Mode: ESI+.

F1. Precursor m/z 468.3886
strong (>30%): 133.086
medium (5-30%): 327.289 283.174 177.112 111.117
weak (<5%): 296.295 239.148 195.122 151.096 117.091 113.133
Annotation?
By mass alone: 133.086 C6H13O3+, 111.117 C8H15+. No formula scored well. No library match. Observed at 335 s.

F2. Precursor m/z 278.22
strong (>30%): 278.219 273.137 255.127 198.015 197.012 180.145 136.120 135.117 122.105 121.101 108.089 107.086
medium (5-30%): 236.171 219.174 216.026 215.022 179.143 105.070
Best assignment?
Composition C18H29O2+; not identified further. The selected precursor is its M+1 isotope peak. Observed at 330 s.

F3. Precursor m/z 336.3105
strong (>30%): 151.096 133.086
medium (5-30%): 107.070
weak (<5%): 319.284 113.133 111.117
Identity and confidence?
By mass alone: 133.086 C6H13O3+, 107.070 C4H11O3+. No formula scored well. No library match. Observed at 336 s.

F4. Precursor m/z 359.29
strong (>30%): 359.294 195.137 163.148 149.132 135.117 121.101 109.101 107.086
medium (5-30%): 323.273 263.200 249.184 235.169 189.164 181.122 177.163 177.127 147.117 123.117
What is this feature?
By mass alone: 163.148 C12H19+, 149.132 C11H17+, 147.117 C11H15+, 135.117 C10H15+, 123.117 C9H15+, 121.101 C9H13+, 109.101 C8H13+, 107.086 C8H11+. No formula scored well. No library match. Observed at 334 s.

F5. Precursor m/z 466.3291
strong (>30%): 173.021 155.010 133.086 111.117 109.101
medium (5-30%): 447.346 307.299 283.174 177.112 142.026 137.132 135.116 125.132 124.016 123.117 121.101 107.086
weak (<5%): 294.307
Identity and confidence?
By mass alone: 137.132 C10H17+, 135.116 C10H15+, 133.086 C6H13O3+, 125.132 C9H17+, 123.117 C9H15+, 121.101 C9H13+, 111.117 C8H15+, 109.101 C8H13+, 107.086 C8H11+. No formula scored well. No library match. Observed at 332 s.

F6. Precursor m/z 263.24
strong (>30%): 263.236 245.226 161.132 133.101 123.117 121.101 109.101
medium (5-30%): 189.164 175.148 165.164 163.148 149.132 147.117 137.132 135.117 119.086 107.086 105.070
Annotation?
No formula scored well. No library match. Observed at 330 s.

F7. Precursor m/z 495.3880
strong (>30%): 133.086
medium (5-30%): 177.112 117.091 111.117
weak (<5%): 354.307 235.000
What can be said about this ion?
By mass alone: 133.086 C6H13O3+, 117.091 C6H13O2+, 111.117 C8H15+. No formula scored well. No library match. Observed at 341 s.

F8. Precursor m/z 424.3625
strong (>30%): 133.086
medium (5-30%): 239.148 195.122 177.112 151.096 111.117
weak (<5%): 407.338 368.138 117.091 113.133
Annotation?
By mass alone: 133.086 C6H13O3+, 111.117 C8H15+. No formula scored well. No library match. Observed at 341 s.

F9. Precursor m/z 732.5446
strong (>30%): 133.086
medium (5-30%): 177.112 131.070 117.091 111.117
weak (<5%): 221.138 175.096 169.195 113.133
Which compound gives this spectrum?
By mass alone: 133.086 C6H13O3+, 131.070 C6H11O3+, 117.091 C6H13O2+, 111.117 C8H15+. No formula scored well. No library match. Observed at 342 s.

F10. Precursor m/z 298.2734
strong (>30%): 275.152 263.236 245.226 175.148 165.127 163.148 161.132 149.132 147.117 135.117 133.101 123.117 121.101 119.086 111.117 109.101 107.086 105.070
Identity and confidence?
By mass alone: 123.117 C9H15+, 111.117 C8H15+, 109.101 C8H13+. No formula scored well. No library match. Observed at 340 s.

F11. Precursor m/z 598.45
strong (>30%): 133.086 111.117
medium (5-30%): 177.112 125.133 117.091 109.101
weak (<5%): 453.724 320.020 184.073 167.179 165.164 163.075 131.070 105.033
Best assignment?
By mass alone: 133.086 C6H13O3+, 125.133 C9H17+, 117.091 C6H13O2+, 111.117 C8H15+, 109.101 C8H13+. No formula scored well. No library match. Observed at 332 s.

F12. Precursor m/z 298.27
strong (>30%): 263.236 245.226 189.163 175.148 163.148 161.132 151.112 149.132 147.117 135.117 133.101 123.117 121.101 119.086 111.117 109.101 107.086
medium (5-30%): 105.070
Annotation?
No formula scored well. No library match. Observed at 334 s.

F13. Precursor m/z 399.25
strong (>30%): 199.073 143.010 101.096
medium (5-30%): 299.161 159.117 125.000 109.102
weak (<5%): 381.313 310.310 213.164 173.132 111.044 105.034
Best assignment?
By mass alone: 159.117 C12H15+, 109.102 C8H13+, 101.096 C6H13O+. No formula scored well. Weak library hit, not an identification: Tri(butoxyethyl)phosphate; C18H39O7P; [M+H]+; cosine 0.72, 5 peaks. Observed at 331 s.

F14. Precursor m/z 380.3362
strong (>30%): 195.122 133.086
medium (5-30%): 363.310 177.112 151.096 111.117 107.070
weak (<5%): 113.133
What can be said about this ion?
By mass alone: 133.086 C6H13O3+, 111.117 C8H15+, 107.070 C4H11O3+. No formula scored well. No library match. Observed at 343 s.

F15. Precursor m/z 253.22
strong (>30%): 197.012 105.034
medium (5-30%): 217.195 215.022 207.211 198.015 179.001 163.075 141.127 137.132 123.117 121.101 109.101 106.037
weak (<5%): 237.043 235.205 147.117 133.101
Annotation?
No formula scored well. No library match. Observed at 332 s.

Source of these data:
The study covers: Homo sapiens, Felis catus
Acquired on: qExactive
Preparation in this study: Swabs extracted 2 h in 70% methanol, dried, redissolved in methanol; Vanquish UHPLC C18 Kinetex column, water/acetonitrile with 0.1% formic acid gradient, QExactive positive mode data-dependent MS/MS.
Extract: 70% methanol swab extract
Method: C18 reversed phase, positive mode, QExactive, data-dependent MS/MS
Data set: Fermentation Festival Samples GNPS
